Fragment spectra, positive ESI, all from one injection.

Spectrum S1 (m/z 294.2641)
294.266:3[C15H36NO4+ precursor] 276.199:3 276.165:3 262.146:4 262.109:3 249.206:72[C13H29O4+ (C2H7N lost)] 234.115:3 220.135:3 174.157:6 173.154:87 171.080:3 162.121:3 161.133:2 160.142:15 159.138:13[C9H19O2+] 118.095:2 117.091:36[C6H13O2+] 117.055:6[C5H9O3+] 116.115:15 115.112:100[C7H15O+] 115.075:8[C6H11O2+] 113.060:7[C6H9O2+] 107.086:2 105.070:2 104.079:23 103.075:51[C5H11O2+] 103.039:8[C4H7O3+] 101.096:6[C6H13O+] 101.060:5[C5H9O2+] 97.101:6[C7H13+] 95.086:3 89.060:5 87.081:5[C5H11O+] 87.044:3 83.086:4[C6H11+] 81.070:3
ID: Likely formula C15H32O4 ([M+NH4]+, ion C15H36NO4+). Likely class: Organooxygen compounds. Estimated probability 0.88. Observed at 8.0 min.

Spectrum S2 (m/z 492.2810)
209.117:8[C12H17O3+] 165.091:27[C10H13O2+] 161.081:10[C7H13O4+] 149.096:3 147.080:5[C10H11O+] 135.080:3 133.086:3 121.065:55[C8H9O+] 119.086:3 117.055:100[C5H9O3+] 107.086:2 95.049:3 93.070:11[C7H9+] 91.054:4 89.060:4[C4H9O2+] 87.044:6[C4H7O2+]
ID: Tentatively COC(=O)COCCOCCOCCOCCOCCOCCOCCOc1ccccc1 (C23H38O10, [M+NH4]+). Likely class: Phenol ethers. Estimated probability 0.63. Observed at 8.0 min.
Possible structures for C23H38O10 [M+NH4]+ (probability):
- COC(=O)COCCOCCOCCOCCOCCOCCOCCOc1ccccc1, p=0.63
- O=C(O)CCOCCOCCOCCOCCOCCOCCOCCOc1ccccc1, p=0.04
- something else, p=0.33

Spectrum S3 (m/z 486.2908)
486.295:6[C21H44NO11+ precursor] 469.300:6 263.092:3 203.127:12[C10H19O4+] 187.133:5[C10H19O3+] 177.139:4 177.112:4[C8H17O4+] 176.137:6 175.133:8[C9H19O3+] 171.066:5[C8H11O4+] 161.117:11[C8H17O3+] 161.081:9[C7H13O4+] 159.102:75[C8H15O3+] 147.102:3 143.107:11[C8H15O2+] 133.086:11 131.070:4 121.101:3 119.096:7 118.094:18 117.091:34[C6H13O2+] 117.055:100[C5H9O3+] 116.079:3 115.075:7[C6H11O2+] 113.060:3 109.102:3 103.075:55[C5H11O2+] 103.039:30[C4H7O3+] 101.060:3 99.081:18[C6H11O+] 99.044:3 97.065:5[C6H9O+] 95.086:4 89.060:24[C4H9O2+] 87.044:24[C4H7O2+] 81.070:9[C6H9+]
ID: Tentative composition C21H44NO11+. Estimated probability 0.53. Observed at 7.7 min.

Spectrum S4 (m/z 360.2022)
268.178:2 245.190:3 231.175:9[C16H23O+] 209.117:8[C12H17O3+ (piece *CCOCCOCCOc1ccccc1)] 197.117:2 173.096:2 165.091:16[C10H13O2+ (piece *CCOCCOc1ccccc1)] 161.081:7[C7H13O4+ (piece *CCOCCOCC(=O)OC)] 149.096:2 147.081:5[C10H11O+] 135.081:4[C9H11O+] 121.065:50[C8H9O+ (piece *CCOc1ccccc1)] 117.055:100[C5H9O3+ (piece *CCOCC(=O)OC)] 107.086:2 95.086:2 95.049:3 93.070:9[C7H9+] 91.054:3 87.044:5[C4H7O2+] 81.070:3
ID: Likely COC(=O)COCCOCCOCCOCCOc1ccccc1 (C17H26O7, [M+NH4]+). Likely class: Phenol ethers. Estimated probability 0.71. Observed at 7.8 min.
Possible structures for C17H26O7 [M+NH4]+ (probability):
- COC(=O)COCCOCCOCCOCCOc1ccccc1, p=0.71
- something else, p=0.29

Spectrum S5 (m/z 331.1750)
313.145:3 303.159:20 295.204:2 285.185:3 271.133:16 269.190:4 211.112:2 173.096:2 171.102:9[C9H15O3+] 161.133:4 147.117:3 147.080:3 135.117:6[C10H15+] 135.081:2 133.101:2 131.086:2 121.101:2 121.065:8[C8H9O+] 119.086:3 109.065:2 107.086:3 105.070:2 99.080:8[C6H11O+] 99.044:100[C5H7O2+] 97.065:3 95.086:3 93.070:3 81.070:8[C6H9+] 79.054:2
ID: Tentative composition C16H27O7+. A better scan would help confirm this. Estimated probability 0.67. Observed at 7.7 min.

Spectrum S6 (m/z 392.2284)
357.192:8[C18H29O7+ (H2O + NH3 lost)] 241.107:12 214.181:3 187.097:9[C9H15O4+] 183.065:3 171.102:7[C9H15O3+] 167.034:3 150.027:15 149.024:32[C8H5O3+] 129.055:7[C6H9O3+] 117.091:2 115.076:4[C6H11O2+] 113.060:100[C6H9O2+] 99.081:5[C6H11O+] 99.044:51[C5H7O2+] 81.070:4
ID: Tentative composition C18H34NO8+. Estimated probability 0.57. Observed at 7.8 min.

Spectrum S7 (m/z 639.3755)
639.377:7[C35H51N4O7+ precursor] 621.365:80[C35H49N4O6+ (H2O lost)] 497.289:3 496.281:100[C28H38N3O5+] 422.245:4[C25H32N3O3+] 372.205:77[C21H28N2O4+•] 371.197:38[C21H27N2O4+] 357.182:9[C20H25N2O4+] 317.185:2 315.171:17[C18H23N2O3+] 303.171:7[C17H23N2O3+] 299.176:12[C18H23N2O2+] 297.160:3 285.160:6[C17H21N2O2+] 283.145:2 259.145:4 245.129:2 225.139:2 211.123:3 208.097:3 194.118:7[C11H16NO2+] 180.102:2 166.086:3 126.091:3 83.086:2
ID: Tentative composition C35H51N4O7+. Estimated probability 0.68. Observed at 7.9 min.

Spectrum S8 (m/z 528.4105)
483.353:8[C24H51O9+ (C2H7N lost)] 447.347:3 291.217:5 251.186:3 233.175:19[C12H25O4+] 175.133:46[C9H19O3+] 157.123:7[C9H17O2+] 141.127:4[C9H17O+] 133.086:3 131.070:34[C6H11O3+] 117.091:100[C6H13O2+] 117.055:5[C5H9O3+] 115.076:20[C6H11O2+] 103.075:6[C5H11O2+] 101.096:6[C6H13O+] 99.081:7[C6H11O+] 97.065:3 89.060:3 87.044:5[C4H7O2+] 81.070:2
ID: Likely formula C26H54O9 ([M+NH4]+, ion C26H58NO9+). Likely class: Organooxygen compounds. Estimated probability 0.87. Observed at 7.9 min.
Possible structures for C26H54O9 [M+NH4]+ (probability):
- CCOCC(C)OCC(C)OCC(C)OCC(C)OCC(C)OCC(C)OCC(C)OCC(C)O, p=0.24
- CCOC(C)COC(C)COC(C)COC(C)COC(C)COC(C)COC(C)COC(C)CO, p=0.15
- something else, p=0.61

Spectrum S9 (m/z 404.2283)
404.231:3[C19H34NO8+ precursor] 209.117:8[C12H17O3+] 165.091:27[C10H13O2+] 161.081:9[C7H13O4+] 147.081:3 135.080:4 131.070:2 121.065:49[C8H9O+] 117.055:100[C5H9O3+] 95.049:3 93.070:9[C7H9+] 91.054:3 89.060:3 87.044:4[C4H7O2+]
ID: Tentatively COC(=O)COCCOCCOCCOCCOCCOc1ccccc1 (C19H30O8, [M+NH4]+). Likely class: Phenol ethers. Estimated probability 0.69. Observed at 7.9 min.
Possible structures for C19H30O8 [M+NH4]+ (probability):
- COC(=O)COCCOCCOCCOCCOCCOc1ccccc1, p=0.69
- something else, p=0.31

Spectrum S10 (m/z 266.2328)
249.206:55[C13H29O4+ (NH3 lost)] 249.170:4 234.149:4 231.196:2 225.112:2 203.164:2 175.133:17 173.154:40[C10H21O2+ (C3H11NO2 lost)] 171.081:7 165.076:4 159.102:3 147.065:6 119.070:8[C5H11O3+] 117.091:100[C6H13O2+] 115.112:32[C7H15O+] 115.076:3 107.070:8[C4H11O3+] 103.075:41[C5H11O2+] 103.039:31[C4H7O3+] 101.096:29[C6H13O+] 99.080:8[C6H11O+] 89.060:7[C4H9O2+] 87.044:13[C4H7O2+] 85.101:14[C6H13+]
ID: Tentatively Tri(propylene glycol) butyl ether, CCCCOCC(C)OCC(C)OCC(C)O or a related isomer (C13H28O4, [M+NH4]+). Likely class: Organooxygen compounds. A better scan would help confirm this. Estimated probability 0.52. Observed at 7.9 min.
Possible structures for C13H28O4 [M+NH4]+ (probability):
- 3-[3-(3-butoxypropoxy)propoxy]propan-1-ol, CCCCOCCCOCCCOCCCO, p=0.21
- Tri(propylene glycol) butyl ether, CCCCOCC(C)OCC(C)OCC(C)O, p=0.05
- something else, p=0.74

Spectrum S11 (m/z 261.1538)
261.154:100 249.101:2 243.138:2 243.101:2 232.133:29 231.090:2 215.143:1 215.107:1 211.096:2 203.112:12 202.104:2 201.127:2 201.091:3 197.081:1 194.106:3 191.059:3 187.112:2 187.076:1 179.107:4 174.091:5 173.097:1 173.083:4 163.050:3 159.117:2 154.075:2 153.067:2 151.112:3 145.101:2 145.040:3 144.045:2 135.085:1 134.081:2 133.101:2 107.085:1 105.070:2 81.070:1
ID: Fragments with one fitting formula: 134.081 C5H12NO3+. Observed at 7.8 min.

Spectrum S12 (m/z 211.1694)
211.169:33[C13H23O2+ precursor] 193.159:3 193.122:4 179.143:95[C12H19O+ (CH4O lost)] 179.108:15 165.128:4[C11H17O+ (C2H6O lost)] 161.133:100[C12H17+ (CH6O2 lost)] 161.097:2 155.107:12[C9H15O2+ (C4H8 lost)] 151.148:8[C11H19+ (C2H4O2 lost)] 151.112:16[C10H15O+ (C3H8O lost)] 151.076:3 147.117:3 141.091:6[C8H13O2+ (C5H10 lost)] 137.133:60[C10H17+ (C3H6O2 lost)] 137.097:4[C9H13O+ (C4H10O lost)] 135.117:23[C10H15+ (C3H8O2 lost)] 133.101:20 129.091:23[C7H13O2+ (C6H10 lost)] 123.117:5[C9H15+ (C4H8O2 lost)] 123.080:16[C8H11O+ (C5H12O lost)] 121.101:22[C9H13+ (C4H10O2 lost)] 119.086:32 115.075:11[C6H11O2+ (C7H12 lost)] 109.101:11[C8H13+] 109.065:7[C7H9O+] 107.086:14[C8H11+] 105.070:15[C8H9+] 97.065:12[C6H9O+] 95.086:31[C7H11+] 93.070:6[C7H9+] 91.054:3 83.086:8[C6H11+] 83.049:3 81.070:23[C6H9+] 79.054:4
ID: Tentatively the lipid FA 12:2 methyl ester (C13H22O2, [M+H]+). Estimated probability 0.53. Observed at 8.0 min.

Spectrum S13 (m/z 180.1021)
180.102:100[C10H14NO2+ precursor] 165.079:23[C9H11NO2+•] 152.071:82[C8H10NO2+ (C2H4 lost)] 137.047:27[C7H7NO2+•] 120.044:7[C7H6NO+ (C3H8O lost)] 116.002:3 108.081:2 97.991:3
ID: Tentatively ethyl 4-(methylamino)benzoate, CCOC(=O)c1ccc(NC)cc1 (C10H13NO2, [M+H]+). Likely class: Benzene and substituted derivatives. Estimated probability 0.54. Observed at 8.1 min.
Possible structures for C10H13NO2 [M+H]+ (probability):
- ethyl 4-(methylamino)benzoate, CCOC(=O)c1ccc(NC)cc1, p=0.54
- something else, p=0.46

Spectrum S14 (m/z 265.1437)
265.143:11[C15H21O4+ precursor] 247.170:4 247.131:4 233.154:2 233.117:3 219.139:4 205.125:5 205.086:3 191.108:2 187.148:3 187.112:3 173.133:3 173.096:3 163.112:3 159.117:4[C12H15+] 151.076:2 149.096:13[C10H13O+] 145.101:4[C11H13+] 135.081:3 133.101:3 131.086:4 121.101:3 121.065:3 119.086:4 117.055:100[C5H9O3+] 107.086:3 107.049:7[C7H7O+] 105.070:2 95.086:3 93.070:3 81.070:3
ID: The ion is C15H21O4+. A better scan would help confirm this. Estimated probability 0.94. Observed at 8.1 min.

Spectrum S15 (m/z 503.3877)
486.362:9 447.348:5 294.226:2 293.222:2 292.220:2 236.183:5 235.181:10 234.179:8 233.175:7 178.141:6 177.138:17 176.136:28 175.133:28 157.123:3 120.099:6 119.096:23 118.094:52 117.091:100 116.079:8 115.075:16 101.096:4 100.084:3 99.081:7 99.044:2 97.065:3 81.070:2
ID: Fragments with one fitting formula: 117.091 C6H13O2+, 115.075 C6H11O2+, 99.081 C6H11O+. Observed at 7.8 min.

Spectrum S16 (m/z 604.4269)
604.427:3[C28H62NO12+ precursor] 283.174:3 221.139:4 177.112:21[C8H17O4+] 175.133:2 175.097:4[C8H15O4+] 173.118:2 161.118:3 159.138:18[C9H19O2+] 147.102:4 133.086:71 131.107:4 131.070:8[C6H11O3+] 130.087:2 129.091:4 121.065:2 117.091:11[C6H13O2+] 115.112:14[C7H15O+] 107.071:3 103.075:20[C5H11O2+] 101.060:3 97.101:2 89.060:100[C4H9O2+] 87.044:22[C4H7O2+] 83.086:2
ID: Likely formula C28H58O12 ([M+NH4]+, ion C28H62NO12+). Likely class: Organooxygen compounds. Estimated probability 0.89. Observed at 7.7 min.
Possible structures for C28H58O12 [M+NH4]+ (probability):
- CC(CO)OCC(C)OCC(C)OCC(C)OCC(C)OCC(C)OCCOCCOCCOCCOCCO (in silico), p=0.09
- CC(O)COC(C)COC(C)COC(C)COC(C)COC(C)COCCOCCOCCOCCOCCO (in silico), p=0.04
- something else, p=0.87

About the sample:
Source given for the study: environmental samples
Mass spectrometer: Q Exactive
Material: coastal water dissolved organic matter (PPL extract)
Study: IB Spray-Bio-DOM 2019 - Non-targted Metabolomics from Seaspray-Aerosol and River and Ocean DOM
